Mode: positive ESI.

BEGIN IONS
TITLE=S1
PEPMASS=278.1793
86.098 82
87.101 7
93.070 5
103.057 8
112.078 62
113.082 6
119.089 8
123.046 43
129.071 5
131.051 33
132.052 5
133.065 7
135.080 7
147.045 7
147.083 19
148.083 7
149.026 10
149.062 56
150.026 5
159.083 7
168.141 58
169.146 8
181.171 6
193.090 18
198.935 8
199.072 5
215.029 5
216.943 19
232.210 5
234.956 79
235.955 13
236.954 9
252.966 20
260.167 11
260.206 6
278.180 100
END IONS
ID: Mass differences fit H2O to 260.167. Fragments with one fitting formula: 86.098 C5H12N+. Possible markers: 86.098 (leucine or isoleucine immonium). tR 4.3 min.

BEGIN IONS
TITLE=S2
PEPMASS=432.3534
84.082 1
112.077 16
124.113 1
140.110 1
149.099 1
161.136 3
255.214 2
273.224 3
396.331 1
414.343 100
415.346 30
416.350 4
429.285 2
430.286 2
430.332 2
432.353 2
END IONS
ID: The ion is C27H46NO3+. This scan alone may not settle the call. tR 4.5 min.

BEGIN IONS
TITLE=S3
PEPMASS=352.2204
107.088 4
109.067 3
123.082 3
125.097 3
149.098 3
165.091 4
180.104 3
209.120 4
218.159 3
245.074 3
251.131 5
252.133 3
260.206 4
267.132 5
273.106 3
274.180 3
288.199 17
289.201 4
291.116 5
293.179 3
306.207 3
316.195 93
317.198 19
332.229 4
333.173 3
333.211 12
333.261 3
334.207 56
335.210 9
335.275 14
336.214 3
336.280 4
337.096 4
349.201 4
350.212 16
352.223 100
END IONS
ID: Best ion formula, uncertain: C16H31N3NaO4+. The call may need more than this one scan. tR 4.4 min.

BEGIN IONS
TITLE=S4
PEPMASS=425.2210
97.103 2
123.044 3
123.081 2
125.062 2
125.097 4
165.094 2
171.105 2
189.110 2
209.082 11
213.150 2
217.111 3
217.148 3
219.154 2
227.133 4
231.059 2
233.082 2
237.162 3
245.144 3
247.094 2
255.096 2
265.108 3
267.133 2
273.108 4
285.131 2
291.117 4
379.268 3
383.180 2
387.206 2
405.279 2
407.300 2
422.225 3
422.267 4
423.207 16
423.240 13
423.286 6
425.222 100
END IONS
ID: Fragments with one fitting formula: 97.103 C7H13+. tR 4.4 min.

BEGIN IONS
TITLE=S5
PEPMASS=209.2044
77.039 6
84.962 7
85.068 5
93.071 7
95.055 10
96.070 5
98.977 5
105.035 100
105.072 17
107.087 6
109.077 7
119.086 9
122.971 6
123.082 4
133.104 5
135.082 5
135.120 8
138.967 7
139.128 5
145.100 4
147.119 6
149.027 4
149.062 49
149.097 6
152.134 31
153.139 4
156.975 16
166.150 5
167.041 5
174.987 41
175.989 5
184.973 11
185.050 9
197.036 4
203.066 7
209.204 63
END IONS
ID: Fragments with one fitting formula: 109.077 C6H9N2+, 107.087 C8H11+, 93.071 C7H9+. tR 4.4 min.

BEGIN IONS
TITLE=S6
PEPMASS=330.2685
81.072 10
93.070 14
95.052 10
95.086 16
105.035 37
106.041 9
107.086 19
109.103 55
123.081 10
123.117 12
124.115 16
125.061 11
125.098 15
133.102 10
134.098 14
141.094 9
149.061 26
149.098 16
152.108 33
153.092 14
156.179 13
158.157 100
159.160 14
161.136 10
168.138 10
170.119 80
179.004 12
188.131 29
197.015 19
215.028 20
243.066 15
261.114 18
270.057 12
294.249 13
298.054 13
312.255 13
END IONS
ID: The ion is C18H36NO4+. This scan alone may not settle the call. Some main peaks are unassigned, so the spectrum may be mixed. tR 4.5 min.

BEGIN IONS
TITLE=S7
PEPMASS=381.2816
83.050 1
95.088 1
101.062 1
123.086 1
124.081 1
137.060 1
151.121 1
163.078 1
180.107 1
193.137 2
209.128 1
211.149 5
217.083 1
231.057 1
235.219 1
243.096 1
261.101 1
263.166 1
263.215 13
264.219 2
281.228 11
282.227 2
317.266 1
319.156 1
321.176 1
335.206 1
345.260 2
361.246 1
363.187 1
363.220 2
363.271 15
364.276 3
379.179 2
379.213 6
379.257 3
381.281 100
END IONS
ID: Mass differences fit H2O to 363.271, 2 H2O to 345.260. tR 4.3 min.

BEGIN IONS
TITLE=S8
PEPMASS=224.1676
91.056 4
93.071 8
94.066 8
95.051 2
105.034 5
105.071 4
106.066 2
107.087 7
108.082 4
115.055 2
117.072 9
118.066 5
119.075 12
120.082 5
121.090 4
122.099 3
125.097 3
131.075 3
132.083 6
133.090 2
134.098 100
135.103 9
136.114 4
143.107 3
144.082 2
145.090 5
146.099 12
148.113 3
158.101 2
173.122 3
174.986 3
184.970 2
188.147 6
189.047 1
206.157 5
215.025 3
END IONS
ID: Best ion formula, uncertain: C13H22NO2+. This scan alone may not settle the call. (p = 0.71). tR 4.5 min.
Peak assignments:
  93.071 C7H9+
  94.066 C6H8N+
  105.034 C7H5O+
  107.087 C8H11+
  118.066 C8H8N+
  120.082 C8H10N+
  134.098 C9H12N+ (loss of C4H10O2)

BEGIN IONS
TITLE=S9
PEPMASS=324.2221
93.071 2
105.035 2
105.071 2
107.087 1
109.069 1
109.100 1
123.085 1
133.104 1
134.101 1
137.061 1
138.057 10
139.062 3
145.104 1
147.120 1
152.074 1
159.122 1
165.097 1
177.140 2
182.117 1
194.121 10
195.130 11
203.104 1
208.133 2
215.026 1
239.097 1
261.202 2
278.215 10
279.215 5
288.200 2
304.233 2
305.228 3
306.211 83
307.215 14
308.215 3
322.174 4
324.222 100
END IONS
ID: Mass differences fit H2O to 306.211, CH2O2 to 278.215. Ranked ion formulas (unconfirmed): C15H34NO4S+ 0.08. tR 4.2 min.

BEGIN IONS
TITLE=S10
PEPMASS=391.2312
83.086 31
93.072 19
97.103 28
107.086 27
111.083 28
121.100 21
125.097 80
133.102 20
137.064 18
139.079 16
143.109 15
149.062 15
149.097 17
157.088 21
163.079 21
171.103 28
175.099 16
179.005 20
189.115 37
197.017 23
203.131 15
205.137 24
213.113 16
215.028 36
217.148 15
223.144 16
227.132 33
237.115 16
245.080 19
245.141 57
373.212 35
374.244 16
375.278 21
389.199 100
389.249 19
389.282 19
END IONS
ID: Best ion formula, uncertain: C19H35O8+. This scan alone may not settle the call. tR 4.4 min.

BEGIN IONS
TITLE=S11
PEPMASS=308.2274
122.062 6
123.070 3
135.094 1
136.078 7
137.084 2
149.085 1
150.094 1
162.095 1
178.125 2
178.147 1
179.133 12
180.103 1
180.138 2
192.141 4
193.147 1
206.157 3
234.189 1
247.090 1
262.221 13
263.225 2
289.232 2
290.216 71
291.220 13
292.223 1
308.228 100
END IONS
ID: Mass differences fit H2O to 290.216, CH2O2 to 262.221. tR 4.2 min.

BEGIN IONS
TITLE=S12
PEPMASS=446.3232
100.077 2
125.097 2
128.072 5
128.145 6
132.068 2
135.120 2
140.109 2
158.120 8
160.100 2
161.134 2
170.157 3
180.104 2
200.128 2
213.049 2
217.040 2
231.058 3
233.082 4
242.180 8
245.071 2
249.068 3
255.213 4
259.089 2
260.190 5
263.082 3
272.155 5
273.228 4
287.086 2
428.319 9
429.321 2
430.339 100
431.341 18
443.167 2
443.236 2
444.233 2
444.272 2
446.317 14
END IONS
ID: The ion is C27H44NO4+. This scan alone may not settle the call. Some main peaks are unassigned, so the spectrum may be mixed. tR 4.3 min.

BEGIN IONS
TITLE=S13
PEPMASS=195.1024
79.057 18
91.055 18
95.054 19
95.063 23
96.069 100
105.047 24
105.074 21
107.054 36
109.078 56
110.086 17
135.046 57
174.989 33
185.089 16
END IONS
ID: Best ion formula, uncertain: C11H15O3+. This scan alone may not settle the call. tR 4.2 min.

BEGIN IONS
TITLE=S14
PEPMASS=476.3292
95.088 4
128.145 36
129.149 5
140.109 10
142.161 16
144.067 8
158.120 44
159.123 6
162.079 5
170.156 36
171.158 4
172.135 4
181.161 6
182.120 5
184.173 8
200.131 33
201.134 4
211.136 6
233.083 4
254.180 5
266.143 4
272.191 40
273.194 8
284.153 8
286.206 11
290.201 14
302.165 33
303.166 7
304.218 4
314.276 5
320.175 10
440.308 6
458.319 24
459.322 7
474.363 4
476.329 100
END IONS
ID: Mass differences fit H2O to 458.319, 2 H2O to 440.308, C6H10O5 to 314.276. Fragments with one fitting formula: 172.135 C9H18NO2+, 128.145 C8H18N+. tR 4.3 min.

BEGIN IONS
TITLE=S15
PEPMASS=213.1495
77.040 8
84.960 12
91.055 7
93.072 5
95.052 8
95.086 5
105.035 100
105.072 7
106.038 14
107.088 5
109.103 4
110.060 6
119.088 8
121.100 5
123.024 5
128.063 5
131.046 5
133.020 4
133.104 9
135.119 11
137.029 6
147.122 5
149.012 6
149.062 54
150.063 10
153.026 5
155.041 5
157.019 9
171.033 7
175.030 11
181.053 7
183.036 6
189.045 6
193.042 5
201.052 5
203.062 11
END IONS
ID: Best ion formula, uncertain: C12H21O3+. This scan alone may not settle the call. Some main peaks are unassigned, so the spectrum may be mixed. tR 4.4 min.

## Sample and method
Species: Homo sapiens
Mass spectrometer: impact
Study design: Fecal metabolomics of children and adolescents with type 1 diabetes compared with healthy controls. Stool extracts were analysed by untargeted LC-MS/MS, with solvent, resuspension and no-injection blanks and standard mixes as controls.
Clinical group: healthy
Method: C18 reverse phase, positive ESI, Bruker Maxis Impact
Material: feces
Extract: methanol-water (1:1)
Project: SEED Grants - - Fecal
